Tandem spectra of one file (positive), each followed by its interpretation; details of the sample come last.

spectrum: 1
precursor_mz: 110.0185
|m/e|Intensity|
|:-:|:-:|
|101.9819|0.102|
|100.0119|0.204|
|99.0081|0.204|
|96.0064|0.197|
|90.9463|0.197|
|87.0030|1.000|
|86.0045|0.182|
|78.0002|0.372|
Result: Reads as magnesium adduct ion (MgC2H7O2Na+). Estimated probability 0.81. Retention 325 s.

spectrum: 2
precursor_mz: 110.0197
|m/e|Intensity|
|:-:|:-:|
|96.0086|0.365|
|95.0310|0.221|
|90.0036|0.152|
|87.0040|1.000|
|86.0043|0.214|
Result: Reads as magnesium adduct ion (MgC2H7O2Na+). This scan alone may not settle the call. Estimated probability 0.80. Retention 327 s.

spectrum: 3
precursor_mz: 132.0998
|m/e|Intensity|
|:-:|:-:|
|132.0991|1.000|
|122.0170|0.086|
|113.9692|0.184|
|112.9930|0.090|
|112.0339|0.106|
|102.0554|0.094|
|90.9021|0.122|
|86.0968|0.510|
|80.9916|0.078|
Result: Not annotated. Retention 328 s.

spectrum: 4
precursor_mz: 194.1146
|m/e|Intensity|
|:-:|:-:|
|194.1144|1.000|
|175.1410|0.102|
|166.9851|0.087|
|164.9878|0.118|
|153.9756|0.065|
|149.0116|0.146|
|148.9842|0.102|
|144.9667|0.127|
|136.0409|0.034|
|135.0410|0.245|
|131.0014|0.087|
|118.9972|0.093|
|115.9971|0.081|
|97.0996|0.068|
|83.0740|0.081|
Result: Losses from the precursor: C3H9N to 135.0410. Retention 334 s.

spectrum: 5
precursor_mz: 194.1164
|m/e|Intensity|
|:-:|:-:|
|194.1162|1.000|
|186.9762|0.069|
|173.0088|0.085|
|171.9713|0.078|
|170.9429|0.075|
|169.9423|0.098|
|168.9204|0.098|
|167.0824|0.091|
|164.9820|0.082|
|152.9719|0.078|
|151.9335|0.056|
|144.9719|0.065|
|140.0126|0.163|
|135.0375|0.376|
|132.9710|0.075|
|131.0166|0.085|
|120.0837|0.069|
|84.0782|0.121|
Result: Best ion formula, uncertain: C11H16NO2+. This scan alone may not settle the call. Retention 336 s.

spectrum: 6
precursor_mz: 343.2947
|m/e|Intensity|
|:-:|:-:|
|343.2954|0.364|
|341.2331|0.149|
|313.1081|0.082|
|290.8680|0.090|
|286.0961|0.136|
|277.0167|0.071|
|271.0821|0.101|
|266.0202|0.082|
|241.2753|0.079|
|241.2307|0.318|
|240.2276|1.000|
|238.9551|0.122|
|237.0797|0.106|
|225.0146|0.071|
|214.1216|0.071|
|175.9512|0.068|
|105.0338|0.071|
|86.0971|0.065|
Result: Best ion formula, uncertain: C19H39N2O3+. Much of the strong signal is not assigned to this ion. Retention 337 s.

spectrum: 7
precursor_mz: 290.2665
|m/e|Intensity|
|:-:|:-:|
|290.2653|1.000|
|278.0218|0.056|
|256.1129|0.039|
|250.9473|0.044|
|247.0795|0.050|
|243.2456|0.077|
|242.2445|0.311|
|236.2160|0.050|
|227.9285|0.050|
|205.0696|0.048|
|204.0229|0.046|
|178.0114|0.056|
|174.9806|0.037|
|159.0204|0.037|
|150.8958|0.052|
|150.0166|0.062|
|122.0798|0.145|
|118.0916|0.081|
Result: Best ion formula, uncertain: C16H36NO3+. This scan alone may not settle the call. Retention 343 s.

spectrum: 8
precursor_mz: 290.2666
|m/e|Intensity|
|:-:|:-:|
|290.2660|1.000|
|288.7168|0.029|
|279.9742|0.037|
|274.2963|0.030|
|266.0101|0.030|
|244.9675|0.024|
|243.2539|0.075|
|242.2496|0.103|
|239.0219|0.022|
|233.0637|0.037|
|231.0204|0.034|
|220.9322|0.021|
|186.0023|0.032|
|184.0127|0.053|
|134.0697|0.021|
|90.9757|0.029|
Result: Best ion formula, uncertain: C16H36NO3+. This scan alone may not settle the call. Retention 344 s.

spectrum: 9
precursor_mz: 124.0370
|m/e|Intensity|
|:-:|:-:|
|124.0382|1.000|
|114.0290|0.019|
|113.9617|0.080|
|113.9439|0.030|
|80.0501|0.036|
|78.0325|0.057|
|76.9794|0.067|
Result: Losses from the precursor: CH2O2 to 78.0325. Retention 349 s.

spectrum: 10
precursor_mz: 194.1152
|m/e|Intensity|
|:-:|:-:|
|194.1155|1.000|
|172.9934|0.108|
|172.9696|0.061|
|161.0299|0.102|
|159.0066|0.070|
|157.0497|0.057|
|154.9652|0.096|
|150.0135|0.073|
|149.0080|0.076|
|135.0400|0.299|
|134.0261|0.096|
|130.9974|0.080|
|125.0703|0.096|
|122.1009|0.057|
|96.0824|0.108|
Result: Composition C11H16NO2+; not identified further. This scan alone may not settle the call. Retention 367 s.

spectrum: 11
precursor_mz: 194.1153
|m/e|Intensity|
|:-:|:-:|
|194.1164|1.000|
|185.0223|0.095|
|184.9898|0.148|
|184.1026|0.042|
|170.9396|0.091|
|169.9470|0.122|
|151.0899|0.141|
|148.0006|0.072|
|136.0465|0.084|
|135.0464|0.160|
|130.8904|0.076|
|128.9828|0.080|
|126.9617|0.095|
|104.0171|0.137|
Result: Composition C11H16NO2+; not identified further. This scan alone may not settle the call. Retention 368 s.

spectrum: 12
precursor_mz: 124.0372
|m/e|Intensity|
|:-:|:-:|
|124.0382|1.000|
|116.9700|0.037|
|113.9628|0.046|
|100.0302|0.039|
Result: Likely inorganic or metal-containing ion. This scan alone may not settle the call. Estimated probability 0.76. Retention 374 s.

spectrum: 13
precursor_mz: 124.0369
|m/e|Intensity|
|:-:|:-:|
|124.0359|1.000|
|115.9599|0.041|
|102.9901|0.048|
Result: Likely inorganic or metal-containing ion. This scan alone may not settle the call. Estimated probability 0.53. Retention 375 s.

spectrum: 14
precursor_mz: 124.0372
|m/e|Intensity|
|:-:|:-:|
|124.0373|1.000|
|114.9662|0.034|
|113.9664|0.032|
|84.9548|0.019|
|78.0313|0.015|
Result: Likely inorganic or metal-containing ion. This scan alone may not settle the call. Estimated probability 0.75. Retention 377 s.

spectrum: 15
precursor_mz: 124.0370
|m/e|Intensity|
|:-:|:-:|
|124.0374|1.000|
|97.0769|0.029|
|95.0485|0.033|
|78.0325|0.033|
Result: Best ion formula, uncertain: C4H7NNaO2+. Retention 377 s.

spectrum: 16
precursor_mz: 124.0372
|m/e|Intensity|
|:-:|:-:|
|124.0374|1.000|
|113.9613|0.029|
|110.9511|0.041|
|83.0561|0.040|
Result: Likely inorganic or metal-containing ion. This scan alone may not settle the call. Estimated probability 0.77. Retention 380 s.

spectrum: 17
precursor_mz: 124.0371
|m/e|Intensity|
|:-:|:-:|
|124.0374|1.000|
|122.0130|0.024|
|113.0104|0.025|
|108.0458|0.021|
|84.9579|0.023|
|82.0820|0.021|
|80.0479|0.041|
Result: Likely inorganic or metal-containing ion. This scan alone may not settle the call. Estimated probability 0.65. Retention 380 s.

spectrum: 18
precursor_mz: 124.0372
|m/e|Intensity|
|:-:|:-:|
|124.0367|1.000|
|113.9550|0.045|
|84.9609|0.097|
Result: Likely inorganic or metal-containing ion. This scan alone may not settle the call. Estimated probability 0.72. Retention 381 s.

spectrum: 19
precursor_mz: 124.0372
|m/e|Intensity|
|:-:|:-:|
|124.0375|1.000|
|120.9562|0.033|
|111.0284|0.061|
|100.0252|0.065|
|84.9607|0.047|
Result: Likely inorganic or metal-containing ion. This scan alone may not settle the call. Estimated probability 0.74. Retention 382 s.

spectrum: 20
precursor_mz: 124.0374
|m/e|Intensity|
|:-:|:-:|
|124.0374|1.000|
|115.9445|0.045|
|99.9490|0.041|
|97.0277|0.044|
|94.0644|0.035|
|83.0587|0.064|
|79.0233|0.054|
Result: Likely inorganic or metal-containing ion. This scan alone may not settle the call. Estimated probability 0.73. Retention 382 s.

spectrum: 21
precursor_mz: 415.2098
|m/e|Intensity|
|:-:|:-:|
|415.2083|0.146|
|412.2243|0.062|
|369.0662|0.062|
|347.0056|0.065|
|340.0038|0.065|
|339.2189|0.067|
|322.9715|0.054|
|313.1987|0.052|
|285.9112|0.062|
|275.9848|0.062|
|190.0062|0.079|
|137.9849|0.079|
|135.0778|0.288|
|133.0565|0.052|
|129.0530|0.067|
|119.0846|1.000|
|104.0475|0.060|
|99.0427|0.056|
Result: Composition C24H31O6+; not identified further. This scan alone may not settle the call. Estimated probability 0.91. Retention 385 s.
Peak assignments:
415.2083: precursor
129.0530: C6H9O3+
119.0846: C9H11+
99.0427: C5H7O2+

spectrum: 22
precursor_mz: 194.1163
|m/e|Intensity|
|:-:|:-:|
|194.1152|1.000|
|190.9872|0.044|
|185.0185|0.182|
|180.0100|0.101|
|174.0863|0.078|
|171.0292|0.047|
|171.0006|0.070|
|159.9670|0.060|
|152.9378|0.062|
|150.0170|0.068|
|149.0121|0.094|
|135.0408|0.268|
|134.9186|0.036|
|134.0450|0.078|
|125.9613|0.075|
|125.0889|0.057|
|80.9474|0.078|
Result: Composition C11H16NO2+; not identified further. This scan alone may not settle the call. Retention 401 s.

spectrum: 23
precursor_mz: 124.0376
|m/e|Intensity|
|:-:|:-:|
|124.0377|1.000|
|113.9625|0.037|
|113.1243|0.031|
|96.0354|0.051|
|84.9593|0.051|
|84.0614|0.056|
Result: Likely inorganic or metal-containing ion. This scan alone may not settle the call. Estimated probability 0.76. Retention 405 s.

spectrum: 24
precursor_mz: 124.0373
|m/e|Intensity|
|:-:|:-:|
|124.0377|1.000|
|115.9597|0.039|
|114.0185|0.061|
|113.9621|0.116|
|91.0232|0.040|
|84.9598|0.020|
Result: Likely inorganic or metal-containing ion. This scan alone may not settle the call. Estimated probability 0.71. Retention 407 s.

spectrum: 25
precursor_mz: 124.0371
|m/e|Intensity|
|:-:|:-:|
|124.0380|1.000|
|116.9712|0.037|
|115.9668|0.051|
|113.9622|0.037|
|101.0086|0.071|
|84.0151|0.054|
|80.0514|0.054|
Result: Likely inorganic or metal-containing ion. This scan alone may not settle the call. Estimated probability 0.68. Retention 410 s.

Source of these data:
MS platform: maXis
Sample metadata: run type: blank
Dataset: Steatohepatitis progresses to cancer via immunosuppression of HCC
